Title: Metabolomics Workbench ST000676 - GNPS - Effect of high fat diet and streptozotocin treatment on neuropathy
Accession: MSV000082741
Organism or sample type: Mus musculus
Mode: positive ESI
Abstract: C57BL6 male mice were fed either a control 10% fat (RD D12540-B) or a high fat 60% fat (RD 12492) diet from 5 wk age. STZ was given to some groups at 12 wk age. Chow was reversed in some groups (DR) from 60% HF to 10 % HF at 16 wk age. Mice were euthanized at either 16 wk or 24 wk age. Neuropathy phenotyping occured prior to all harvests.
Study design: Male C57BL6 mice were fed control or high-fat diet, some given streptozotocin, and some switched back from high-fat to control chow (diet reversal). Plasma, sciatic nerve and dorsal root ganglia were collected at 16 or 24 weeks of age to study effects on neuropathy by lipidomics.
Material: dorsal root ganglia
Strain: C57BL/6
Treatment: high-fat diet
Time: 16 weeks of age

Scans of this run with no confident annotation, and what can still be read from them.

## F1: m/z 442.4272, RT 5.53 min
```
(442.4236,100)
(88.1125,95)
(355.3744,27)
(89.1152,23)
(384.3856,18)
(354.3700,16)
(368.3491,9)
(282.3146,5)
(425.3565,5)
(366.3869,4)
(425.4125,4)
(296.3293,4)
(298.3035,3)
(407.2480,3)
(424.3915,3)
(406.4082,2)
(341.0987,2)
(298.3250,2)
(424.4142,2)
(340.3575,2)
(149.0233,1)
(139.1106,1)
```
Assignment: Candidate ion formulas, none certain: C27H56NO3+ 0.52. Top candidate: [M+H]+ of C27H55NO3. If C27H56NO3+: fragment formulas: 282.3146 C19H40N+, 88.1125 C5H14N+.

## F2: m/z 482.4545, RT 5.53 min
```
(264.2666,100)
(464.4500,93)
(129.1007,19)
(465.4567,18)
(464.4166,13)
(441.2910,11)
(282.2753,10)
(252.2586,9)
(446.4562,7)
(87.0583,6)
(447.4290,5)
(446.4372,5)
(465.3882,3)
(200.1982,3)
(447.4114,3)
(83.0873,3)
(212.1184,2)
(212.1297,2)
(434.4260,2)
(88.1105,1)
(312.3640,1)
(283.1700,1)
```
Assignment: Ion formula probably C30H60NO3+. A better scan would help confirm this.

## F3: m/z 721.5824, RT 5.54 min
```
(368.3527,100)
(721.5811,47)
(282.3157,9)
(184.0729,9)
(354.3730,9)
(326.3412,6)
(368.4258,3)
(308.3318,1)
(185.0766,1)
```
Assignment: Candidate ion formulas, none certain: C39H82N2O7P+ 0.19.

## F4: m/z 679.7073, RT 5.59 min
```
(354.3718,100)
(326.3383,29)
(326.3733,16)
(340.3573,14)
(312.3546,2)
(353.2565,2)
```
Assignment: Candidate ion formulas, none certain: C44H91N2O2+ 0.18.

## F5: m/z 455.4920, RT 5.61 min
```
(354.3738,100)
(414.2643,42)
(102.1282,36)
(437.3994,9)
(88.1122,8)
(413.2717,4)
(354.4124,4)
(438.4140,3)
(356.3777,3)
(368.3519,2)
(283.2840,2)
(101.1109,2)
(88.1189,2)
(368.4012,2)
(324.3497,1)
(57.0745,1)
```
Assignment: Small ions: 102.1282 C6H16N+, 88.1122 C5H14N+.

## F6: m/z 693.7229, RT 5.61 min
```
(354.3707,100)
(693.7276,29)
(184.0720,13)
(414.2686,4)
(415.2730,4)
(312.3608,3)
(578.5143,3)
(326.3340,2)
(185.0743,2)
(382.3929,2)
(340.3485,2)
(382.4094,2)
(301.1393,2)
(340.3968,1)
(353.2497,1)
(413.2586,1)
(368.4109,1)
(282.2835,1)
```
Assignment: Candidate ion formulas, none certain: C45H93N2O2+ 0.28.

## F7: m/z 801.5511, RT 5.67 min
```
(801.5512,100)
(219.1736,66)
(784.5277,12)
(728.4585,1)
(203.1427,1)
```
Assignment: Tentatively Irganox 3114, CC(C)(C)c1cc(Cn2c(=O)n(Cc3cc(C(C)(C)C)c(O)c(C(C)(C)C)c3)c(=O)n(Cc3cc(C(C)(C)C)c(O)c(C(C)(C)C)c3)c2=O)cc(C(C)(C)C)c1O (C48H69N3O6, [M+NH4]+). Likely class: Benzene and substituted derivatives. Estimated probability 0.65.
Possible structures for C48H69N3O6 [M+NH4]+ (probability): 65% Irganox 3114, CC(C)(C)c1cc(Cn2c(=O)n(Cc3cc(C(C)(C)C)c(O)c(C(C)(C)C)c3)c(=O)n(Cc3cc(C(C)(C)C)c(O)c(C(C)(C)C)c3)c2=O)cc(C(C)(C)C)c1O; 35% something else
Assigned peaks: 801.5512 C48H73N4O6+ precursor; 784.5277 C48H70N3O6+ loss of NH3; 219.1736 C15H23O+

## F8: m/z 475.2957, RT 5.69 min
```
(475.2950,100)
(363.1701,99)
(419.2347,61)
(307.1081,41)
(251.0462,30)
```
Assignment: Tentatively bis(2,4-ditert-butylphenyl) hydrogen phosphate, CC(C)(C)c1ccc(OP(=O)(O)Oc2ccc(C(C)(C)C)cc2C(C)(C)C)c(C(C)(C)C)c1 (C28H43O4P, [M+H]+). Likely class: Organic phosphoric acids and derivatives. Estimated probability 0.59.
Possible structures for C28H43O4P [M+H]+ (probability): 59% bis(2,4-ditert-butylphenyl) hydrogen phosphate, CC(C)(C)c1ccc(OP(=O)(O)Oc2ccc(C(C)(C)C)cc2C(C)(C)C)c(C(C)(C)C)c1; 41% something else
Assigned peaks: 475.2950 C28H44O4P+ precursor; 419.2347 C24H36O4P+ loss of C4H8; 363.1701 C20H28O4P+; 307.1081 C16H20O4P+; 251.0462 C12H12O4P+

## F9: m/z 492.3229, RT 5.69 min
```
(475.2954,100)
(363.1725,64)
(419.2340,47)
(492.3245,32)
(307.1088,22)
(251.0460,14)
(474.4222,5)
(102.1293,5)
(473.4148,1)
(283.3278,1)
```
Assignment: Tentatively bis(2,4-ditert-butylphenyl) hydrogen phosphate, CC(C)(C)c1ccc(OP(=O)(O)Oc2ccc(C(C)(C)C)cc2C(C)(C)C)c(C(C)(C)C)c1 (C28H43O4P, [M+NH4]+). Estimated probability 0.63.
Possible structures for C28H43O4P [M+NH4]+ (probability): 63% bis(2,4-ditert-butylphenyl) hydrogen phosphate, CC(C)(C)c1ccc(OP(=O)(O)Oc2ccc(C(C)(C)C)cc2C(C)(C)C)c(C(C)(C)C)c1; 37% something else
Assigned peaks: 492.3245 C28H47NO4P+ precursor; 475.2954 C28H44O4P+ loss of NH3; 419.2340 C24H36O4P+ loss of C4H11N; 363.1725 C20H28O4P+; 307.1088 C16H20O4P+; 251.0460 C12H12O4P+

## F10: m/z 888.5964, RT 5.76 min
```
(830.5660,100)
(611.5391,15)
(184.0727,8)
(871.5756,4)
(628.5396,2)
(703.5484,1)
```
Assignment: C47H87NO12P+; most likely C47H83O12P as [M+NH4]+. No structure assigned. A better scan would help confirm this. Estimated probability 0.76.
Assigned peaks: 830.5660 C45H83O11P+•; 611.5391 C41H71O3+; 184.0727 C5H15NO4P+

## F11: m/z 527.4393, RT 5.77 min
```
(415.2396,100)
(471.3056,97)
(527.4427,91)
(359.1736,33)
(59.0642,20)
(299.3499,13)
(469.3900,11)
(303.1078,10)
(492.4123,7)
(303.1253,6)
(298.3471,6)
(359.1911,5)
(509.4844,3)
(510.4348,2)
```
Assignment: Ion formula probably C30H59N2O5+. Another ion of the same compound would help confirm this.

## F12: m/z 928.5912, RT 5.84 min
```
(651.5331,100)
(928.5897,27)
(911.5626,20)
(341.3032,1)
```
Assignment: A weak lead: PI 40:6, C49H83O13P, [M+NH4]+. Estimated probability 0.58.
Assigned peaks: 928.5897 C49H87NO13P+ precursor; 911.5626 C49H84O13P+ loss of NH3

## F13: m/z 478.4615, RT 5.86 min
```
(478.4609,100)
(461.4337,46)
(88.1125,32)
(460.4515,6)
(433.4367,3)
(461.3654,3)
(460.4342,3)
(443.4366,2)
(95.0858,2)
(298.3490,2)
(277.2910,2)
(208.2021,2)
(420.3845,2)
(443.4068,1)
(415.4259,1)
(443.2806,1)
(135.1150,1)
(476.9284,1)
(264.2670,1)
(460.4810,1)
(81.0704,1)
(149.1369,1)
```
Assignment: Neutral losses: NH3 to 461.4337, H2O to 460.4515. Candidate ion formulas, none certain: C31H60NO2+ 0.96. If C31H60NO2+: fragment formulas: 461.4337 C31H57O2+, 460.4515 C31H58NO+, 95.0858 C7H11+, 88.1125 C5H14N+.

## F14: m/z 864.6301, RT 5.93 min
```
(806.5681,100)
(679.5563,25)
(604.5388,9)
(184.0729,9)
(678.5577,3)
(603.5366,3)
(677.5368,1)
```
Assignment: Ion formula probably C46H88NO13+. What was isolated is the M+2 isotope of that ion.

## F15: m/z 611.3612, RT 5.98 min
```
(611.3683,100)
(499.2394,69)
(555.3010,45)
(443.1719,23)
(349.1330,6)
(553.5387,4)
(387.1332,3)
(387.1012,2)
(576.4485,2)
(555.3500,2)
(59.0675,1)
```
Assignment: Unknown.
